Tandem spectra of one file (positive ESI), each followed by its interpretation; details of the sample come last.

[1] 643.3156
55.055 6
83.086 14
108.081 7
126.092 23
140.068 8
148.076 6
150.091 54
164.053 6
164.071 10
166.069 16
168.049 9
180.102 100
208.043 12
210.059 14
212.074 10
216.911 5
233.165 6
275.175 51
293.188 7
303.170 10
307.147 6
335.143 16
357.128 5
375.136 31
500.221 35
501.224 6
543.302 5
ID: C33H47N4O7S+; most likely C33H46N4O7S as [M+H]+. No structure assigned. Observed at 269 s.
Fragment ions: 55.055 = C4H7+; 83.086 = C6H11+; 108.081 = C7H10N+; 126.092 = C7H12NO+; 148.076 = C9H10NO+; 150.091 = C9H12NO+; 164.053 = C9H10NS+; 164.071 = C9H10NO2+; 166.069 = C9H12NS+; 168.049 = C8H10NOS+; 180.102 = C10H14NO2+; 208.043 = C10H10NO2S+; 210.059 = C10H12NO2S+; 212.074 = C10H14NO2S+; 233.165 = C14H21N2O+; 275.175 = C16H23N2O2+; 293.188 = C16H25N2O3+; 303.170 = C17H23N2O3+; 357.128 = C19H21N2O3S+; 375.136 = C16H25NO7S+•; 500.221 = C26H34N3O5S+; 543.302 = C29H43N4O4S+

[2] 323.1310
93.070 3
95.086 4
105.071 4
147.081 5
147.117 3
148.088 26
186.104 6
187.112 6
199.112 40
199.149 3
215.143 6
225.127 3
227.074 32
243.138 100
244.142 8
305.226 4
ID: Tentative formulas, best first: C17H23O4S+ (83% of fragment height). If C17H23O4S+: main product ions: 243.138 C16H19O2+, 227.074 C11H15O3S+, 215.143 C15H19O+, 199.112 C14H15O+, 187.112 C13H15O+, 147.081 C10H11O+, 105.071 C8H9+. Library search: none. Observed at 264 s.

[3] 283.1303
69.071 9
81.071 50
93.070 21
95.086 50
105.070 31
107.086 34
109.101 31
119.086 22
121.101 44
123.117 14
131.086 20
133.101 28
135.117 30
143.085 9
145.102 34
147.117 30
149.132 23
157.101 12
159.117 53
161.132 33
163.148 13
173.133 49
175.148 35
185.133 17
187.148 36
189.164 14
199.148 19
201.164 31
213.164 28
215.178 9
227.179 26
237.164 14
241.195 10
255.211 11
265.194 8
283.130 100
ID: Ion formula probably C16H20NaO3+. Another ion of the same compound would help confirm this. Observed at 274 s.
Fragment ions: 69.071 = C5H9+; 81.071 = C6H9+; 93.070 = C7H9+; 95.086 = C7H11+; 105.070 = C8H9+; 107.086 = C8H11+; 109.101 = C8H13+; 119.086 = C9H11+; 121.101 = C9H13+; 123.117 = C9H15+; 131.086 = C10H11+; 133.101 = C10H13+; 135.117 = C10H15+; 143.085 = C11H11+; 145.102 = C11H13+; 147.117 = C11H15+; 149.132 = C11H17+; 157.101 = C12H13+; 159.117 = C12H15+; 161.132 = C12H17+; 163.148 = C12H19+; 173.133 = C13H17+; 175.148 = C13H19+; 185.133 = C14H17+; 187.148 = C14H19+; 199.148 = C15H19+; 283.130 = precursor

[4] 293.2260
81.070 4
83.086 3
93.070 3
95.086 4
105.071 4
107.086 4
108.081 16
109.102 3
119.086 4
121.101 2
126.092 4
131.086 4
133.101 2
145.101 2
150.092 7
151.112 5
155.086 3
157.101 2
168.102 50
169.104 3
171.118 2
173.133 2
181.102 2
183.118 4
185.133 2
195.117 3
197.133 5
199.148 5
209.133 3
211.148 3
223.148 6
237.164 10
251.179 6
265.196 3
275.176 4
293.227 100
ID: The ion is C22H29+. Another ion of the same compound would help confirm this. Observed at 276 s.

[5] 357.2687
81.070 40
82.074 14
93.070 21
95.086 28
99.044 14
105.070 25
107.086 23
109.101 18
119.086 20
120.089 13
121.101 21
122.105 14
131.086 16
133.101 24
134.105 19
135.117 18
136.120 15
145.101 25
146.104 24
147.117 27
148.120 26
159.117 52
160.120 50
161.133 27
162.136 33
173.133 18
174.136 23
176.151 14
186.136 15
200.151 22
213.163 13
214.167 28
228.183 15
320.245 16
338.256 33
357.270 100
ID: Low-mass fragments fit 147.117 C11H15+, 145.101 C11H13+, 135.117 C10H15+, 133.101 C10H13+, 131.086 C10H11+, 121.101 C9H13+, 119.086 C9H11+, 109.101 C8H13+, 107.086 C8H11+, 105.070 C8H9+, 99.044 C5H7O2+, 95.086 C7H11+, 93.070 C7H9+, 81.070 C6H9+. No confident formula. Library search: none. Observed at 272 s.

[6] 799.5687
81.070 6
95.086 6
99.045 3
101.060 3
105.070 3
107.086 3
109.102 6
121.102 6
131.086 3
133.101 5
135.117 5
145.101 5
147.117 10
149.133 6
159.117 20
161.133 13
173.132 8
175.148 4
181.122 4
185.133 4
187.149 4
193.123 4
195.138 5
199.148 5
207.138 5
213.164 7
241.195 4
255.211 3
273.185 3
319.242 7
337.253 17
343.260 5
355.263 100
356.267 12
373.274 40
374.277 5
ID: Ion formula probably C48H79O9+. Another ion of the same compound would help confirm this. Observed at 272 s.
Fragment ions: 81.070 = C6H9+; 95.086 = C7H11+; 109.102 = C8H13+; 121.102 = C9H13+; 133.101 = C10H13+; 135.117 = C10H15+; 145.101 = C11H13+; 147.117 = C11H15+; 149.133 = C11H17+; 159.117 = C12H15+; 161.133 = C12H17+; 173.132 = C13H17+; 175.148 = C13H19+; 181.122 = C11H17O2+; 193.123 = C12H17O2+; 195.138 = C12H19O2+; 199.148 = C15H19+; 207.138 = C13H19O2+; 213.164 = C16H21+; 319.242 = C24H31+; 337.253 = C24H33O+; 355.263 = C24H35O2+; 373.274 = C24H37O3+

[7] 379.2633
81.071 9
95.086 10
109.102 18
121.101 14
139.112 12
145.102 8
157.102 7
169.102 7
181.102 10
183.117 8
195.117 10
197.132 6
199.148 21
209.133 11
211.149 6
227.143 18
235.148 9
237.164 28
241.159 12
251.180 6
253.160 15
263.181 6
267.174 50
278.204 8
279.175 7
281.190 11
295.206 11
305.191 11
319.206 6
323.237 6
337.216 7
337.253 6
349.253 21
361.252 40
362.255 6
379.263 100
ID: Losses from the precursor: CH2O to 349.253, C2H2O to 337.253. Low-mass fragments fit 169.102 C13H13+, 157.102 C12H13+, 145.102 C11H13+, 139.112 C9H15O+, 121.101 C9H13+, 109.102 C8H13+, 95.086 C7H11+, 81.071 C6H9+. No confident formula. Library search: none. Observed at 277 s.

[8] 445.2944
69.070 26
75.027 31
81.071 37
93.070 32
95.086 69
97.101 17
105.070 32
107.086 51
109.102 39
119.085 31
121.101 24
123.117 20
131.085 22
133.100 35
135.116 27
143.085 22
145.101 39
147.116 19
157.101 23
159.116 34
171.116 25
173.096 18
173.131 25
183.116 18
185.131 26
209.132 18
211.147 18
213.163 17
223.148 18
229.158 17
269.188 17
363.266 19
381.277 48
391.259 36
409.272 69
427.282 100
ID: The ion is C27H41O5+. A better scan would help confirm this. Observed at 268 s.
Fragment ions: 69.070 = C5H9+; 81.071 = C6H9+; 93.070 = C7H9+; 95.086 = C7H11+; 97.101 = C7H13+; 105.070 = C8H9+; 107.086 = C8H11+; 109.102 = C8H13+; 119.085 = C9H11+; 121.101 = C9H13+; 123.117 = C9H15+; 131.085 = C10H11+; 135.116 = C10H15+; 143.085 = C11H11+; 145.101 = C11H13+; 147.116 = C11H15+; 157.101 = C12H13+; 173.096 = C12H13O+; 223.148 = C17H19+

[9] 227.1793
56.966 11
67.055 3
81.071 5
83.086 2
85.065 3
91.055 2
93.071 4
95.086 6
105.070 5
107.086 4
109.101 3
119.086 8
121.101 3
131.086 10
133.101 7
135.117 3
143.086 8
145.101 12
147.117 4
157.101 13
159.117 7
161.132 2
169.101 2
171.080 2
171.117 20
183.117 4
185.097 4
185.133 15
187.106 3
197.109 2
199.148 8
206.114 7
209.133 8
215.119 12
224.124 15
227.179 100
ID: Ion formula probably C17H23+. Observed at 271 s.
Fragment ions: 67.055 = C5H7+; 81.071 = C6H9+; 83.086 = C6H11+; 91.055 = C7H7+; 93.071 = C7H9+; 95.086 = C7H11+; 105.070 = C8H9+; 107.086 = C8H11+; 109.101 = C8H13+; 119.086 = C9H11+; 121.101 = C9H13+; 131.086 = C10H11+; 133.101 = C10H13+; 135.117 = C10H15+; 143.086 = C11H11+; 145.101 = C11H13+; 147.117 = C11H15+; 157.101 = C12H13+; 159.117 = C12H15+; 161.132 = C12H17+; 169.101 = C13H13+; 171.117 = C13H15+; 183.117 = C14H15+; 185.133 = C14H17+; 199.148 = C15H19+; 227.179 = precursor

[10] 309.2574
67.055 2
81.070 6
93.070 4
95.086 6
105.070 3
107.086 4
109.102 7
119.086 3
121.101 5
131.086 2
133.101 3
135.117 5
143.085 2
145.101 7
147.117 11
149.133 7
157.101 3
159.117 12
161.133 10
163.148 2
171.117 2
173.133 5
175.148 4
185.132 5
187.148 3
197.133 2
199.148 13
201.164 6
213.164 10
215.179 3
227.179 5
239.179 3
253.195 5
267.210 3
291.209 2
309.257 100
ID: Ion formula probably C23H33+. The call may need more than this one scan. Observed at 271 s.
Fragment ions: 67.055 = C5H7+; 81.070 = C6H9+; 93.070 = C7H9+; 95.086 = C7H11+; 105.070 = C8H9+; 107.086 = C8H11+; 109.102 = C8H13+; 119.086 = C9H11+; 121.101 = C9H13+; 131.086 = C10H11+; 133.101 = C10H13+; 135.117 = C10H15+; 143.085 = C11H11+; 145.101 = C11H13+; 147.117 = C11H15+; 149.133 = C11H17+; 157.101 = C12H13+; 159.117 = C12H15+; 161.133 = C12H17+; 163.148 = C12H19+; 171.117 = C13H15+; 173.133 = C13H17+; 175.148 = C13H19+; 185.132 = C14H17+; 187.148 = C14H19+; 197.133 = C15H17+; 199.148 = C15H19+; 201.164 = C15H21+; 213.164 = C16H21+; 215.179 = C16H23+; 227.179 = C17H23+; 253.195 = C19H25+; 267.210 = C20H27+; 309.257 = precursor

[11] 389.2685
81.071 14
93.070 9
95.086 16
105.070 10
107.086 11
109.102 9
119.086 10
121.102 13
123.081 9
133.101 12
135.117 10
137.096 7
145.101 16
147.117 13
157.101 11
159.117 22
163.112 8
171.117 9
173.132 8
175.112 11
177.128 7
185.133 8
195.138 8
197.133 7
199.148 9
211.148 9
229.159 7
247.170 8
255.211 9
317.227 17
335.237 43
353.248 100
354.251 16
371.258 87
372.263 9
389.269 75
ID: [M+H-2H2O]+ of C24H40O6; probably CC(CCC(=O)O)C1CCC2C3C(O)C(O)C4CC(O)CCC4(C)C3CC(O)C12C or a near isomer. Observed at 278 s.
Candidates, with the chance of each: 0.11 3beta,7alpha,12alpha-Trihydroxychol-5-en-24-oic Acid, CC(CCC(=O)O)C1CCC2C3C(O)C=C4CC(O)CCC4(C)C3CC(O)C12C as [M+H-H2O]+; 0.05 CC(CCC(=O)O)C1CCC2C3C(O)C(O)C4CC(O)CCC4(C)C3CC(O)C12C as [M+H-2H2O]+; 0.04 CC(CCC(=O)O)C1CCC2C3C(=O)C(O)C4CC(O)CCC4(C)C3CCC12C as [M+H-H2O]+; 0.80 not listed
Fragment ions: 81.071 = C6H9+; 93.070 = C7H9+; 95.086 = C7H11+; 105.070 = C8H9+; 107.086 = C8H11+; 109.102 = C8H13+; 119.086 = C9H11+; 121.102 = C9H13+; 123.081 = C8H11O+; 133.101 = C10H13+; 135.117 = C10H15+; 137.096 = C9H13O+; 145.101 = C11H13+; 147.117 = C11H15+; 157.101 = C12H13+; 159.117 = C12H15+; 163.112 = C11H15O+; 171.117 = C13H15+; 173.132 = C13H17+; 175.112 = C12H15O+; 177.128 = C12H17O+; 185.133 = C14H17+; 195.138 = C12H19O2+; 197.133 = C15H17+; 199.148 = C15H19+; 211.148 = C16H19+; 229.159 = C16H21O+; 247.170 = C16H23O2+; 255.211 = C19H27+; 317.227 = C24H29+; 335.237 = C24H31O+; 353.248 = C24H33O2+; 371.258 = C24H35O3+; 389.269 = precursor

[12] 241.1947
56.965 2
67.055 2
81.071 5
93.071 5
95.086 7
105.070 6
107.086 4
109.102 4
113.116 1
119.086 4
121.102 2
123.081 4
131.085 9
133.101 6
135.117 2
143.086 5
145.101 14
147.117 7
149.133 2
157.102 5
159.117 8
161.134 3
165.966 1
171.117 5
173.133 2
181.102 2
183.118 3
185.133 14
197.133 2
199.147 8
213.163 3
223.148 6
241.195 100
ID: C18H25+; most likely C18H28O2 as [M+H-2H2O]+. No structure assigned. Observed at 274 s.
Candidates, with the chance of each: 0.21 19 norandrosterone, CC12CCC3C4CCC(O)CC4CCC3C1CCC2=O as [M+H-2H2O]+; 0.08 CC1=C2CCC3C4=C(CCC3C2CC1)CC(O)CC4 as [M+H-H2O]+; 0.03 CC12CCC3C4=C(CCCC4)CCC3C1CCC2=O as [M+H-H2O]+; 0.68 not listed
Fragment ions: 67.055 = C5H7+; 81.071 = C6H9+; 93.071 = C7H9+; 95.086 = C7H11+; 105.070 = C8H9+; 107.086 = C8H11+; 109.102 = C8H13+; 119.086 = C9H11+; 121.102 = C9H13+; 131.085 = C10H11+; 133.101 = C10H13+; 135.117 = C10H15+; 143.086 = C11H11+; 145.101 = C11H13+; 147.117 = C11H15+; 149.133 = C11H17+; 157.102 = C12H13+; 159.117 = C12H15+; 161.134 = C12H17+; 171.117 = C13H15+; 173.133 = C13H17+; 183.118 = C14H15+; 185.133 = C14H17+; 197.133 = C15H17+; 213.163 = C16H21+; 241.195 = precursor

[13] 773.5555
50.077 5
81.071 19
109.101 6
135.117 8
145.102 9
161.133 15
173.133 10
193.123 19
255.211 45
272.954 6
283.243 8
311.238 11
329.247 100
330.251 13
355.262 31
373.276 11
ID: Low-mass fragments fit 173.133 C13H17+, 161.133 C12H17+, 145.102 C11H13+, 135.117 C10H15+, 109.101 C8H13+, 81.071 C6H9+. No confident formula. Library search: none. Observed at 276 s.

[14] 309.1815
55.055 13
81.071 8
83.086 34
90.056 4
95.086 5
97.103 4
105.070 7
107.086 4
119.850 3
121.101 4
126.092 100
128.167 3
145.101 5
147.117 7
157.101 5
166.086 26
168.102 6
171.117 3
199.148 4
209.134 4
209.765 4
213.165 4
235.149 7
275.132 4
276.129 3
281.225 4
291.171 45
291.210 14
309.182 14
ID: Ion formula probably C19H26NaO2+. Another ion of the same compound would help confirm this. Observed at 265 s.

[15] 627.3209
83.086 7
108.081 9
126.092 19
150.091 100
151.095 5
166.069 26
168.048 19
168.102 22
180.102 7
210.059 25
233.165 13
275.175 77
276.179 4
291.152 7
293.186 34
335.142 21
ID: Ion formula probably C33H47N4O6S+. Observed at 278 s.
Fragment ions: 83.086 = C6H11+; 108.081 = C7H10N+; 126.092 = C7H12NO+; 150.091 = C9H12NO+; 166.069 = C9H12NS+; 168.048 = C8H10NOS+; 168.102 = C9H14NO2+; 180.102 = C10H14NO2+; 210.059 = C10H12NO2S+; 233.165 = C14H21N2O+; 275.175 = C16H23N2O2+; 293.186 = C16H25N2O3+

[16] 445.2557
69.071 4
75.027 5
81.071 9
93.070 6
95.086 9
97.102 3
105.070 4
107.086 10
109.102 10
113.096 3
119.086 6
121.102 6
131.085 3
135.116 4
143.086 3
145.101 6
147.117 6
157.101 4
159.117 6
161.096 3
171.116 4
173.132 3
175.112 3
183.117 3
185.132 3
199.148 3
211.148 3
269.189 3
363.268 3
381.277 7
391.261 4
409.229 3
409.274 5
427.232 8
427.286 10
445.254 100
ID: Low-mass fragments fit 159.117 C12H15+, 157.101 C12H13+, 147.117 C11H15+, 145.101 C11H13+, 143.086 C11H11+, 131.085 C10H11+, 121.102 C9H13+, 119.086 C9H11+, 113.096 C7H13O+, 109.102 C8H13+, 107.086 C8H11+, 105.070 C8H9+, 97.102 C7H13+, 95.086 C7H11+, 93.070 C7H9+, 81.071 C6H9+, 69.071 C5H9+. No confident formula. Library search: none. Observed at 270 s.

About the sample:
Organism: Rattus norvegicus
MS platform: Q Exactive
Latitude and longitude as deposited: 42.06 N, 87.67 W
Time: time point 4
Strain: Sprague Dawley
Material: feces
Sleep: ad libitum
Extract: methanol-water methanol-water (1:1)
Method: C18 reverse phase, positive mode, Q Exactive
Treatment: prebiotic diet (GOS and polydextrose)
Title: ONR Primary - Stool and Plasma
